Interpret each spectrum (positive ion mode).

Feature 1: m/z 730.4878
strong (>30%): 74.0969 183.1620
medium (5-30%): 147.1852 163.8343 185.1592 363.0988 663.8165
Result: Small ions: 74.0969 C4H12N+. Formula candidates: C42H68NO9+, score 0.23. Retention time: 1.8 min.

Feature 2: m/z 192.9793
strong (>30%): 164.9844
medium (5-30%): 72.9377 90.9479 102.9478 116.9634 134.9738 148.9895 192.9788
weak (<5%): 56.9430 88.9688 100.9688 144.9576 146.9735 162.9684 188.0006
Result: Likely inorganic or metal-containing ion. Retention time: 1.6 min.

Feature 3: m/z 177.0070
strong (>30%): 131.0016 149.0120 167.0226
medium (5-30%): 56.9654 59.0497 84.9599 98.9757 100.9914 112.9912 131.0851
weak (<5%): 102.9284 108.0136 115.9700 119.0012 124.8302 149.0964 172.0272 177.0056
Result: Probably not a sample metabolite as such: calcium adduct ion, CaC4H9O5+. Retention time: 1.7 min.

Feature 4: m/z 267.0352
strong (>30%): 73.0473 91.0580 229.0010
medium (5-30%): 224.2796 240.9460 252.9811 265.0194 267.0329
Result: Likely siloxane background ion. This scan alone may not settle the call. Retention time: 1.7 min.

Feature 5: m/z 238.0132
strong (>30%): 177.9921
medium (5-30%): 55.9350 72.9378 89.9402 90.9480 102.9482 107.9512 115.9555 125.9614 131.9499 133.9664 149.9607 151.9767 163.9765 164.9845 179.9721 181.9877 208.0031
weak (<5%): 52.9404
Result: Likely inorganic or metal-containing ion. Retention time: 1.7 min.

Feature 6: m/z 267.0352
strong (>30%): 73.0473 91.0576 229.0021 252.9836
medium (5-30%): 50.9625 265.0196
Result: Likely siloxane background ion. This scan alone may not settle the call. Retention time: 1.8 min.

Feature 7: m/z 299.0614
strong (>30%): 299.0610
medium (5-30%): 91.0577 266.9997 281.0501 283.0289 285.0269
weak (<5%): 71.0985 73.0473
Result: Likely metal adduct ion. Retention time: 1.8 min.

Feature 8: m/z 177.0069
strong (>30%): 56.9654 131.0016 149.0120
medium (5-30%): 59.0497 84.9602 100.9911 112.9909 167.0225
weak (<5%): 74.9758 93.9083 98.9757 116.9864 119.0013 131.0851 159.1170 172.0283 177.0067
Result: Probably not a sample metabolite as such: calcium adduct ion, CaC4H9O5+. Retention time: 1.8 min.

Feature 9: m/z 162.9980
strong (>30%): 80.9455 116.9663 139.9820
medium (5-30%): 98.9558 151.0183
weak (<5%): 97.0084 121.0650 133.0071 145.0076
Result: Likely inorganic or metal-containing ion. Retention time: 1.6 min.

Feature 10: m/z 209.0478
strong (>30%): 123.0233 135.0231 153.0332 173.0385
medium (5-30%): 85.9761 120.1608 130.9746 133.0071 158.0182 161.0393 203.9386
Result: Probably not a sample metabolite as such: calcium adduct ion, CaC9H13O3+. Retention time: 1.6 min.

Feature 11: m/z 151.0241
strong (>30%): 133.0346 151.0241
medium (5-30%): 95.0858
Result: Likely inorganic or metal-containing ion. This scan alone may not settle the call. Retention time: 1.6 min.

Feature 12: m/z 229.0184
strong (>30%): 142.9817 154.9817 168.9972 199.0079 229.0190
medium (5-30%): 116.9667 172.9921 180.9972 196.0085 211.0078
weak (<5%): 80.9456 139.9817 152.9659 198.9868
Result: Losses from the precursor: H2O to 211.0078, CH2O to 199.0079, C2H4O2 to 168.9972. Retention time: 1.6 min.

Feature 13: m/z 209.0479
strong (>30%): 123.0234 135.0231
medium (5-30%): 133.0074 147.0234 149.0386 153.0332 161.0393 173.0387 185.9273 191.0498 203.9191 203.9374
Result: Probably not a sample metabolite as such: calcium adduct ion, CaC9H13O3+. Retention time: 1.7 min.

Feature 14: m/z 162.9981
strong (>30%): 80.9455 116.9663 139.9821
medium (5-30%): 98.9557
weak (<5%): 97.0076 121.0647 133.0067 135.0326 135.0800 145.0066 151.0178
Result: Likely inorganic or metal-containing ion. Retention time: 1.7 min.

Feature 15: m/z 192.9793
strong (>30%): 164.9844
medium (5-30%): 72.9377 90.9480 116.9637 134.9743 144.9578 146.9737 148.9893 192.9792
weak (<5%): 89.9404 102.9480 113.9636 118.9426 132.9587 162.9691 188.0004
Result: Likely inorganic or metal-containing ion. Retention time: 1.8 min.

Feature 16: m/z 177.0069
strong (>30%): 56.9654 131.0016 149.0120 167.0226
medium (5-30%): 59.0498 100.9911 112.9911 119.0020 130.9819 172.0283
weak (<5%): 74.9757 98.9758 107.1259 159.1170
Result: Probably not a sample metabolite as such: calcium adduct ion, CaC4H9O5+. Retention time: 1.6 min.

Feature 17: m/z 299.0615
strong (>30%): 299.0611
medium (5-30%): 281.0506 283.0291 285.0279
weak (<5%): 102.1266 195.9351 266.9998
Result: Likely metal adduct ion. Retention time: 1.7 min.

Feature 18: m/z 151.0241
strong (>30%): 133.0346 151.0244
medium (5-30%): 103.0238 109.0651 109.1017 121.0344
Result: Likely inorganic or metal-containing ion. This scan alone may not settle the call. Retention time: 1.7 min.

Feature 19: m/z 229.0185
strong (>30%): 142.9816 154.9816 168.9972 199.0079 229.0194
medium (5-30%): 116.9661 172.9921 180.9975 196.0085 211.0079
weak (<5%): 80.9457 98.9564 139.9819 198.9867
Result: Losses from the precursor: H2O to 211.0079, CH2O to 199.0079, C2H4O2 to 168.9972. Retention time: 1.7 min.

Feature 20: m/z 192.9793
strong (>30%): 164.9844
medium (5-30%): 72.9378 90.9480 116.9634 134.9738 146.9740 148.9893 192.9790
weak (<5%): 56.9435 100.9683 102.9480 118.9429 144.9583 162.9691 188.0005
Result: Likely inorganic or metal-containing ion. Retention time: 1.7 min.

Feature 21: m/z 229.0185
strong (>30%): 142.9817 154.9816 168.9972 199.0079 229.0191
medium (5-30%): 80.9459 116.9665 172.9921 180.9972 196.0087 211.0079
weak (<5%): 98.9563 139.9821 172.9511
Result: Losses from the precursor: H2O to 211.0079, CH2O to 199.0079, C2H4O2 to 168.9972. Retention time: 1.8 min.

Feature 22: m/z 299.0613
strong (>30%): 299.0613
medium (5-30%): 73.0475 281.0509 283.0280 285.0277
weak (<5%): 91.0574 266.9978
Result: Likely metal adduct ion. Retention time: 1.6 min.

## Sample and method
Mass spectrometer: Q Exactive HF
Run type: blank
Dataset: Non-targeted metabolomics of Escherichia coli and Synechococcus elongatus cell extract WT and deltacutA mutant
Keywords: CutA, PII-like
MassIVE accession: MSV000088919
